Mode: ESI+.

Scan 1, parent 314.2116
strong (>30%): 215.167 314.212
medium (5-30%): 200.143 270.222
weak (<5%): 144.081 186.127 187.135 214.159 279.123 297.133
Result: Composition C20H28NO2+; not identified further. This scan alone may not settle the call. Retention 6.1 min.
Peaks: 200.143: C14H18N+ | 214.159: C15H20N+ | 215.167: C15H21N+• | 270.222: C19H28N+ | 314.212: precursor

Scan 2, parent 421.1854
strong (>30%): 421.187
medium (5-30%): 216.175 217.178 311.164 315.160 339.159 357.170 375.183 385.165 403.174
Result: Tentative composition C22H29O8+. Retention 6.1 min.
Peaks: 311.164: C20H23O3+ | 315.160: C19H23O4+ | 339.159: C21H23O4+ | 357.170: C21H25O5+ | 385.165: C22H25O6+ | 403.174: C22H27O7+ | 421.187: precursor

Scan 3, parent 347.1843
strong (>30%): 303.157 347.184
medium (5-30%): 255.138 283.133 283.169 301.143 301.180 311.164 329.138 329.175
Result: Tentative composition C20H27O5+. This scan alone may not settle the call. Retention 6.3 min.
Peaks: 255.138: C17H19O2+ | 283.133: C18H19O3+ | 283.169: C19H23O2+ | 301.143: C18H21O4+ | 301.180: C19H25O3+ | 311.164: C20H23O3+ | 329.175: C20H25O4+ | 347.184: precursor

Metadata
Source given for the study: environmental samples
Acquired on: Q Exactive
Extract: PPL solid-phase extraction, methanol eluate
Setting: dark incubation experiment
Material: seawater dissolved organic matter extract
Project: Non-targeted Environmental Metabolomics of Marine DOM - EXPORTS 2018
